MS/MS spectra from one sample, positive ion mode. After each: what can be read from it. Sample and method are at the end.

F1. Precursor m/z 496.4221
480.3972 (36), 479.3947 (112, C26H55O7+ loss of NH3), 447.3479 (37), 342.3084 (39), 341.3053 (121), 283.1748 (173, C12H27O7+), 177.1122 (164), 155.0104 (95), 133.0860 (548), 99.1169 (37), 97.1013 (42, C7H13+), 90.0631 (35), 89.0598 (999), 85.1014 (265, C6H13+), 83.0857 (41, C6H11+), 73.0651 (38), 71.0859 (385, C5H11+), 57.0704 (360, C4H9+)
Assignment: [M+NH4]+ of C26H54O7; a weak lead is 3,6,9,12,15,18-Hexaoxadotriacontan-1-ol, CCCCCCCCCCCCCCOCCOCCOCCOCCOCCOCCO or something close to it. Confidence 0.57. Retention time: 298 s.
Ranked candidates for C26H54O7 [M+NH4]+: 3,6,9,12,15,18-Hexaoxadotriacontan-1-ol, CCCCCCCCCCCCCCOCCOCCOCCOCCOCCOCCO: 0.57; not listed: 0.43

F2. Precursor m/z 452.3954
436.3719 (60), 435.3690 (184, C24H51O6+ loss of NH3), 239.1492 (279, C10H23O6+), 195.1227 (30), 177.1124 (104), 151.0966 (42, C6H15O4+), 134.0894 (36), 133.0860 (578), 99.1170 (38), 97.1014 (36), 90.0632 (36), 89.0599 (999), 85.1014 (259, C6H13+), 83.0857 (35), 73.0651 (32), 71.0859 (366, C5H11+), 69.0703 (35), 57.0704 (348, C4H9+)
Assignment: [M+NH4]+ of C24H50O6; a weak lead is CCCCCCCCCCCCCCOCCOCCOCCOCCOCCO or something close to it. This scan alone may not settle the call. Confidence 0.50. Retention time: 298 s.
Ranked candidates for C24H50O6 [M+NH4]+: CCCCCCCCCCCCCCOCCOCCOCCOCCOCCO: 0.50; not listed: 0.50

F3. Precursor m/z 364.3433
348.3198 (24), 347.3159 (126, C20H43O4+ loss of NH3), 152.1001 (61), 151.0967 (985, C6H15O4+), 133.0860 (240), 107.0703 (40, C4H11O3+), 99.1170 (36), 97.1014 (25), 90.0631 (32), 89.0599 (999), 85.1014 (255, C6H13+), 73.0289 (42, C3H5O2+), 71.0859 (380, C5H11+), 57.0704 (380, C4H9+)
Assignment: [M+NH4]+ of C20H42O4; probably 2-[2-(2-tetradecoxyethoxy)ethoxy]ethanol, CCCCCCCCCCCCCCOCCOCCOCCO or a near isomer. Confidence 0.71. Retention time: 301 s.
Ranked candidates for C20H42O4 [M+NH4]+: 2-[2-(2-tetradecoxyethoxy)ethoxy]ethanol, CCCCCCCCCCCCCCOCCOCCOCCO: 0.71; not listed: 0.29

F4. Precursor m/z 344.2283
328.2049 (48), 327.2013 (284, C14H31O8+ loss of NH3), 264.2695 (37), 184.0729 (58), 177.1125 (173, C8H17O4+ from *CCOCCOCCOCCO), 164.0790 (130), 163.0756 (999, C10H11O2+), 134.0894 (20), 133.0861 (636, C6H13O3+ from *CCOCCOCCO), 106.0371 (72), 105.0337 (681, C7H5O+), 90.0634 (40), 89.0599 (949, C4H9O2+ from *CCOCCO), 87.0442 (37), 57.0706 (35)
Assignment: Likely heptaethylene glycol, OCCOCCOCCOCCOCCOCCOCCO (C14H30O8, [M+NH4]+). Confidence 0.89. Retention time: 307 s.
Ranked candidates for C14H30O8 [M+NH4]+: heptaethylene glycol, OCCOCCOCCOCCOCCOCCOCCO: 0.89; not listed: 0.11

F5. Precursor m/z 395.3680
395.3676 (999, C29H47+ precursor), 173.1327 (245, C13H17+), 159.1170 (739, C12H15+), 147.1169 (463, C11H15+), 145.1013 (680, C11H13+), 133.1012 (467, C10H13+), 131.0856 (236, C10H11+), 109.1012 (280, C8H13+), 107.0856 (264, C8H11+), 105.0699 (238, C8H9+), 97.1012 (252, C7H13+), 95.0856 (476, C7H11+), 89.0599 (245), 85.1014 (346, C6H13+), 81.0701 (764, C6H9+), 71.0859 (386, C5H11+), 69.0703 (321, C5H9+), 57.0704 (409, C4H9+)
Assignment: Ion C29H47+, likely [M+H-2H2O]+ of C29H50O2; structure open. Class: Steroids and steroid derivatives. Confidence 0.86. Retention time: 310 s.

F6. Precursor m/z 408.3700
391.3429 (165, C22H47O5+ loss of NH3), 368.1921 (227), 367.1892 (999), 209.1385 (295, C9H21O5+), 195.1232 (202, C8H19O5+), 156.1386 (281, C9H18NO+), 147.1018 (131, C7H15O3+), 142.9386 (611), 133.0858 (361), 103.0754 (783, C5H11O2+), 95.0856 (147, C7H11+), 89.0598 (658), 85.1013 (286, C6H13+), 83.0856 (116, C6H11+), 81.0704 (151, C6H9+), 71.0859 (471, C5H11+), 59.0497 (572, C3H7O+), 57.0704 (845, C4H9+)
Assignment: Ion formula C22H50NO5+; adduct and structure open. Confidence 0.97. Retention time: 311 s.

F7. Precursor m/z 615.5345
615.5318 (999, C38H72NaO4+ precursor), 428.3612 (81), 427.3572 (232, C27H48NaO2+), 409.3481 (54), 333.2762 (142, C20H38NaO2+), 133.0860 (108), 109.1011 (71, C8H13+), 107.0855 (50, C8H11+), 97.1011 (57, C7H13+), 95.0855 (88, C7H11+), 89.0598 (200), 87.0442 (94, C4H7O2+), 85.1013 (55, C6H13+), 83.0856 (46, C6H11+), 81.0700 (102, C6H9+), 71.0860 (75, C5H11+), 59.0497 (61, C3H7O+), 57.0704 (100, C4H9+)
Assignment: Ion C38H72NaO4+, likely [M+Na]+ of C38H72O4; structure open. This scan alone may not settle the call. Confidence 0.84. Retention time: 316 s.

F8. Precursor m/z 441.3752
441.3798 (258), 405.3511 (449, C30H45+ loss of 2 H2O), 191.1796 (272, C14H23+), 175.1479 (284, C13H19+), 149.1326 (324, C11H17+), 135.1166 (383, C10H15+), 133.1013 (409, C10H13+), 123.1169 (479, C9H15+), 121.1012 (569, C9H13+), 119.0855 (307, C9H11+), 109.1012 (923, C8H13+), 107.0855 (399, C8H11+), 95.0855 (999, C7H11+), 93.0699 (281, C7H9+), 83.0857 (367, C6H11+), 81.0700 (433, C6H9+), 69.0702 (283, C5H9+), 57.0703 (252, C4H9+)
Assignment: Ion formula C30H49O2+; adduct and structure open. This scan alone may not settle the call. Confidence 0.92. Retention time: 318 s.

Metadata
Species: Homo sapiens
MS platform: Q Exactive
Time: day 3
Method: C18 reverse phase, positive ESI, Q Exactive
Extract: ethanol-water (9:1)
Material: feces
Keywords: SEED, untargeted metabolomics, fecal
MassIVE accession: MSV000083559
